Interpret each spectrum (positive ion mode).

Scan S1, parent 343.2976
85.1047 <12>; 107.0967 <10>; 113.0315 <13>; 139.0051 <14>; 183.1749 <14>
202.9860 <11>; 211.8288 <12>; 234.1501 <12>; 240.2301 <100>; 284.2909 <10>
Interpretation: The ion is C19H39N2O3+. A better scan would help confirm this. Retention 5.5 min.

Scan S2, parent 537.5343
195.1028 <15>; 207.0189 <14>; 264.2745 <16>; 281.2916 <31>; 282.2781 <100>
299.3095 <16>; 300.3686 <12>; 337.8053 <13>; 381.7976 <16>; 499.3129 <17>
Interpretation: Best ion formula, uncertain: C34H69N2O2+. Much of the strong signal is not assigned to this ion. Retention 10.6 min.

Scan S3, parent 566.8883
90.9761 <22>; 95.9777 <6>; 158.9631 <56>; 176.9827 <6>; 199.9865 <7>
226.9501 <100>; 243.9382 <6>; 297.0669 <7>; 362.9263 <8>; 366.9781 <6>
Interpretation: Reads as inorganic or metal-containing ion. Estimated probability 0.65. Retention 13.2 min.

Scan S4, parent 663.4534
439.2050 <37> (C26H32O4P+); 495.2653 <100> (C30H40O4P+); 496.2667 <27>; 551.3259 <86> (C34H48O4P+); 551.4601 <14> (C41H59+)
552.3296 <31>; 553.3347 <11>; 607.3914 <55> (C38H56O4P+); 608.3904 <15>; 663.4470 <22> (precursor)
Interpretation: [M+H]+ of C42H63O4P, probably Tris(2,4-di-tert-butylphenyl)phosphate, CC(C)(C)c1ccc(OP(=O)(Oc2ccc(C(C)(C)C)cc2C(C)(C)C)Oc2ccc(C(C)(C)C)cc2C(C)(C)C)c(C(C)(C)C)c1. Estimated probability 0.79. Retention 9.6 min.
Possible structures for C42H63O4P [M+H]+ (probability): 79% Tris(2,4-di-tert-butylphenyl)phosphate, CC(C)(C)c1ccc(OP(=O)(Oc2ccc(C(C)(C)C)cc2C(C)(C)C)Oc2ccc(C(C)(C)C)cc2C(C)(C)C)c(C(C)(C)C)c1; 21% other

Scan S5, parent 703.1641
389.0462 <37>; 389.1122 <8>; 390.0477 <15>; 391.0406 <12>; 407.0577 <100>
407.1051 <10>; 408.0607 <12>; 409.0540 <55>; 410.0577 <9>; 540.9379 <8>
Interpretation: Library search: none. Ranked ion formulas (unconfirmed): C28H35N2O17S+ 0.21. Retention 6.4 min.

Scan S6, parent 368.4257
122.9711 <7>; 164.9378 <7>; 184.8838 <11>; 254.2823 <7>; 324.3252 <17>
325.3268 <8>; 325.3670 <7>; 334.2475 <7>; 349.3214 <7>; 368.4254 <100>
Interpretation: Best ion formula, uncertain: C25H54N+. A better scan would help confirm this. Retention 10.4 min.

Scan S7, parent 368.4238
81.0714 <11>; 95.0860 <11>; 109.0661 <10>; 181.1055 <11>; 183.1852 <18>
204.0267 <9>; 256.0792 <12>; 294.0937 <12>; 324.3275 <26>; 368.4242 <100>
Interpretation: Best ion formula, uncertain: C25H54N+. A better scan would help confirm this. Retention 9.9 min.

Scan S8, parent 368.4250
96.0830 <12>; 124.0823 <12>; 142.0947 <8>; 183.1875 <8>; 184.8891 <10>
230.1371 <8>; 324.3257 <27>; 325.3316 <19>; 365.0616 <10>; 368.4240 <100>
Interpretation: Best ion formula, uncertain: C25H54N+. A better scan would help confirm this. Retention 11.0 min.

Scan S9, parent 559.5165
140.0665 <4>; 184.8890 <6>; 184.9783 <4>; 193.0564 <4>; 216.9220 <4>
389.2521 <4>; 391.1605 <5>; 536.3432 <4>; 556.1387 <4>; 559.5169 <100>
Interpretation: Best ion formula, uncertain: C34H68N2NaO2+. This ion alone may not settle the call. Retention 10.7 min.

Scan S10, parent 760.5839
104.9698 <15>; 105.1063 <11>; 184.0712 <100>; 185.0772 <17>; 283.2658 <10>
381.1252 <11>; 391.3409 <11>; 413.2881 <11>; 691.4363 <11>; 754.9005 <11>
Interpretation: The ion is C42H83NO8P+. Retention 8.7 min.

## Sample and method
Species: Mus musculus
MS platform: maXis
Sample metadata: genotype: germ free; extract: ethanol-water (9:1); method: extraction ethanol-water (9:1); C18 positive ESI; sex: female; health: healthy
Data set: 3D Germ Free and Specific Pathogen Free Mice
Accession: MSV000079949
